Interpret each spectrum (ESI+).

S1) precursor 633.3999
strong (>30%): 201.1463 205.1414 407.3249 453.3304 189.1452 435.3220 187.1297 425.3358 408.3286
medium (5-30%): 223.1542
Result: No confident match or formula. Retention 242 s.

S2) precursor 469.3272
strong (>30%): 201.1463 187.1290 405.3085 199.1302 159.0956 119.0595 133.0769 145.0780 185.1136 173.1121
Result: No confident match or formula. Retention 245 s.

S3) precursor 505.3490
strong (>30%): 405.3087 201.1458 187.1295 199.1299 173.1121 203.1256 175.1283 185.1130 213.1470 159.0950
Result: No annotation. Retention 246 s.

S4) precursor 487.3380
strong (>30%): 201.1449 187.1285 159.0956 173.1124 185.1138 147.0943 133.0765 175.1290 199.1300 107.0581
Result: Low-mass fragments fit 133.0765 C8H9N2+. Retention 247 s.

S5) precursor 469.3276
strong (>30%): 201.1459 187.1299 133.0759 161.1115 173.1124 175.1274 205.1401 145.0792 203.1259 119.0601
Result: Low-mass fragments fit 133.0759 C8H9N2+, 119.0601 C7H7N2+. Retention 249 s.

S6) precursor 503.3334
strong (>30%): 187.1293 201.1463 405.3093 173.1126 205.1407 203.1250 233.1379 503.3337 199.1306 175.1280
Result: Unassigned. Retention 249 s.

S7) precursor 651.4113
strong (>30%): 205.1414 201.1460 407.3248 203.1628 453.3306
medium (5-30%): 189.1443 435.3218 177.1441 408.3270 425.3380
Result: Ion formula probably C36H59O10+. Another ion of the same compound would help confirm this. Much of the strong signal is not assigned to this ion. Retention 249 s.

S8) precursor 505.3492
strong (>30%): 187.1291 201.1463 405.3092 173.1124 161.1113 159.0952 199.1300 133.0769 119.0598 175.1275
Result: Unknown. Retention 250 s.

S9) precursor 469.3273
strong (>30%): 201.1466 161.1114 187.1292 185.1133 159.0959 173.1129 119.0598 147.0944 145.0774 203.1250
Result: Unassigned. Retention 251 s.

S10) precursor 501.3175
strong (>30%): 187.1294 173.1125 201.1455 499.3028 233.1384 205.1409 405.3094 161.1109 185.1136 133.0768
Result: Unassigned. Retention 251 s.

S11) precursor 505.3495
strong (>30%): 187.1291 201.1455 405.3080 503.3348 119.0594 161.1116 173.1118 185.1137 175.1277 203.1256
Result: No confident match or formula. Retention 252 s.

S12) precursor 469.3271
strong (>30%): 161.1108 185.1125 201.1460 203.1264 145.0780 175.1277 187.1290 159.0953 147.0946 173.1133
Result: Unassigned. Retention 252 s.

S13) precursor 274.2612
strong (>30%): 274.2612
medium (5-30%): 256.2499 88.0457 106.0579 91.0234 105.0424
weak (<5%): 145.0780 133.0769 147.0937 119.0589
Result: Neutral losses: H2O to 256.2499. Retention 256 s.

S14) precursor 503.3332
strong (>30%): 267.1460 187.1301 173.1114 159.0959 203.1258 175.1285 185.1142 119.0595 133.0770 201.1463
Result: Not annotated. Retention 256 s.

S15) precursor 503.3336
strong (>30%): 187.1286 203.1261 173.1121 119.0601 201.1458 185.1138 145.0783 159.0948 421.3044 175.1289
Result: Low-mass fragments fit 119.0601 C7H7N2+. Retention 257 s.

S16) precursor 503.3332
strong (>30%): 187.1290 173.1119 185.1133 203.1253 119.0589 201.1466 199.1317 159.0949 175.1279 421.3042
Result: No confident match or formula. Retention 259 s.

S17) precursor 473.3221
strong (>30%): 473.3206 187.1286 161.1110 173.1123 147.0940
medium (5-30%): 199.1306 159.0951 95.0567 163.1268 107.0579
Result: Unknown. Retention 260 s.

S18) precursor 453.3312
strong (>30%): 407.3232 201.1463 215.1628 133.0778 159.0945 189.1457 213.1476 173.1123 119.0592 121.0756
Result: Low-mass fragments fit 121.0756 C7H9N2+. Retention 264 s.

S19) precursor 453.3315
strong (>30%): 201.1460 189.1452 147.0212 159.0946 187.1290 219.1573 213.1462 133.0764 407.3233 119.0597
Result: Low-mass fragments fit 133.0764 C8H9N2+. Retention 265 s.

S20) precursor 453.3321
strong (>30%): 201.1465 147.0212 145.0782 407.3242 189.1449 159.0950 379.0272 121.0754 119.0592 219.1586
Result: No annotation. Retention 268 s.

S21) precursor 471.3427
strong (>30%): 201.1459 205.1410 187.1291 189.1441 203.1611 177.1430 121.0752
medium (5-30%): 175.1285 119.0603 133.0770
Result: Low-mass fragments fit 119.0603 C7H7N2+. Retention 275 s.

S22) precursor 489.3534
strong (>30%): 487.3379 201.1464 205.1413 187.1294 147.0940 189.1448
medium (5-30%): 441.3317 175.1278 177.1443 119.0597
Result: Unknown. Retention 275 s.

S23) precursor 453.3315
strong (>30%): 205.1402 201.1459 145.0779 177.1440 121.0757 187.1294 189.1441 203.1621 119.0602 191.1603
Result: Low-mass fragments fit 121.0757 C7H9N2+, 119.0602 C7H7N2+. Retention 276 s.

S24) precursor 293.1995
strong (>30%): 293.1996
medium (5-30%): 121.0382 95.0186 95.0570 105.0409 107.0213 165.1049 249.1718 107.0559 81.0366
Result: Unknown. Retention 293 s.

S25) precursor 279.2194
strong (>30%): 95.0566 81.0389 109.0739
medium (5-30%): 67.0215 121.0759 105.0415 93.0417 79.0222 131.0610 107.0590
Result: Low-mass fragments fit 121.0759 C7H9N2+. Retention 301 s.

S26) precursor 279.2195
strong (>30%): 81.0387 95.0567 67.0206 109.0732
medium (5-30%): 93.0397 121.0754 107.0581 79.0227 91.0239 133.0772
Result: Unknown. Retention 304 s.

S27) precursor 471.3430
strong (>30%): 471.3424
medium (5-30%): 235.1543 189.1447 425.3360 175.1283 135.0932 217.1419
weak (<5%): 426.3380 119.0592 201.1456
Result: Neutral losses: CH2O2 to 425.3360. Retention 306 s.

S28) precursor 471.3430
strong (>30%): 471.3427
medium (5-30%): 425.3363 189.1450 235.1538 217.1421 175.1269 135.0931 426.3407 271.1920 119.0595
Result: Neutral losses: CH2O2 to 425.3363. Retention 307 s.

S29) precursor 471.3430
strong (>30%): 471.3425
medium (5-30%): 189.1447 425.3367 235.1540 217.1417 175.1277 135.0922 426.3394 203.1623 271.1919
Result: Neutral losses: CH2O2 to 425.3367. Retention 309 s.

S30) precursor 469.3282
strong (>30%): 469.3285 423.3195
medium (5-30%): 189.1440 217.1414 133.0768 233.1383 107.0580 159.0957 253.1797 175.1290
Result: Unassigned. Retention 322 s.

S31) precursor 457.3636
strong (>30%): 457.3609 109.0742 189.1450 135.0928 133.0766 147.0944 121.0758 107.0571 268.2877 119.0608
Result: Low-mass fragments fit 121.0758 C7H9N2+, 119.0608 C7H7N2+. Retention 323 s.

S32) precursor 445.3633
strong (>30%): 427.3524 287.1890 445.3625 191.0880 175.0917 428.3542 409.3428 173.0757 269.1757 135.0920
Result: Neutral losses: H2O to 427.3524. Low-mass fragments fit 135.0920 C8H11N2+. Retention 327 s.

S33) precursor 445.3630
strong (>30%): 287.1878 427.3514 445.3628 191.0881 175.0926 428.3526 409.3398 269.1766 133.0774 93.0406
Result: Neutral losses: H2O to 427.3514. Retention 329 s.

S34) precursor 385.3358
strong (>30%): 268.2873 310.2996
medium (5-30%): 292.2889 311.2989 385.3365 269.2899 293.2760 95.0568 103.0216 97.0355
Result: Unassigned. Retention 330 s.

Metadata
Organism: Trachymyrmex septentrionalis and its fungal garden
Acquired on: impact HD
Latitude and longitude as deposited: 35.86 N, 78.76 W
Extract: dichloromethane:methanol 2:1
Material: fungus garden
Data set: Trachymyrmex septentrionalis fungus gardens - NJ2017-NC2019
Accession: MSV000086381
